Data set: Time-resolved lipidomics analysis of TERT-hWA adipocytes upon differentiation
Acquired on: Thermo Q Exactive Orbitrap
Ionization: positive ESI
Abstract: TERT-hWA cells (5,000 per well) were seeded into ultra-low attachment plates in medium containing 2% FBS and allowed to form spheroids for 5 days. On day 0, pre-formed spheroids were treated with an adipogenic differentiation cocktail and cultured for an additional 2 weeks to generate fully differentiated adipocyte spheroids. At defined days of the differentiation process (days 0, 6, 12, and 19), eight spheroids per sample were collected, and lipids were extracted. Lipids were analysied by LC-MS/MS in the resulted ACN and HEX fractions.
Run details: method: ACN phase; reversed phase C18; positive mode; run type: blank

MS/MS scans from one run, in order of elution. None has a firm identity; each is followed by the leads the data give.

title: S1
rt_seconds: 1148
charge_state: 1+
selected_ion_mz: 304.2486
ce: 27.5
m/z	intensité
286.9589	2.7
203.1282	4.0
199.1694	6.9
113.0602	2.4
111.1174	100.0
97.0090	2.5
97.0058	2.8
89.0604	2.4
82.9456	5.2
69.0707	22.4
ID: Likely 2,2,4-Trimethyl-1,3-pentadienol diisobutyrate, CC(C)C(=O)OCC(C)(C)C(OC(=O)C(C)C)C(C)C (C16H30O4, [M+NH4]+). Likely class: Carboxylic acids and derivatives.
Possible structures for C16H30O4 [M+NH4]+ (probability): 2,2,4-Trimethyl-1,3-pentadienol diisobutyrate, CC(C)C(=O)OCC(C)(C)C(OC(=O)C(C)C)C(C)C (88%); (3-butanoyloxy-2,2,4-trimethylpentyl) butanoate, CCCC(=O)OCC(C)(C)C(OC(=O)CCC)C(C)C (4%); none of these (8%)
Peaks: 69.0707: C5H9+; 111.1174: C8H15+; 199.1694: C12H23O2+

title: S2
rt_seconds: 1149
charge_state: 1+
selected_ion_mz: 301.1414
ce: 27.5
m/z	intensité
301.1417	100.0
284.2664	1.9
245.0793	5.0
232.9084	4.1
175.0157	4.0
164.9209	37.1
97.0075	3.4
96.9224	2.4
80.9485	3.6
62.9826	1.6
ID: Tentative composition C16H22NaO4+. This scan alone may not settle the call.

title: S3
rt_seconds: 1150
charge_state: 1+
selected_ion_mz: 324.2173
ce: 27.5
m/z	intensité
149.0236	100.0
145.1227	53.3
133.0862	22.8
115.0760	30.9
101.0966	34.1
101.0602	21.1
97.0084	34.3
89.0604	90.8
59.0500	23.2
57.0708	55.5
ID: C18H30NO4+; most likely C18H26O4 as [M+NH4]+. No structure assigned.
Possible structures for C18H26O4 [M+NH4]+ (probability): 2-O-heptyl 1-O-propyl benzene-1,2-dicarboxylate, CCCCCCCOC(=O)c1ccccc1C(=O)OCCC (12%); 4-O-heptyl 1-O-propyl benzene-1,4-dicarboxylate, CCCCCCCOC(=O)c1ccc(C(=O)OCCC)cc1 (5%); none of these (83%)
Peaks: 57.0708: C4H9+; 59.0500: C3H7O+; 101.0602: C5H9O2+; 101.0966: C6H13O+; 115.0760: C6H11O2+; 145.1227: C8H17O2+; 149.0236: C8H5O3+
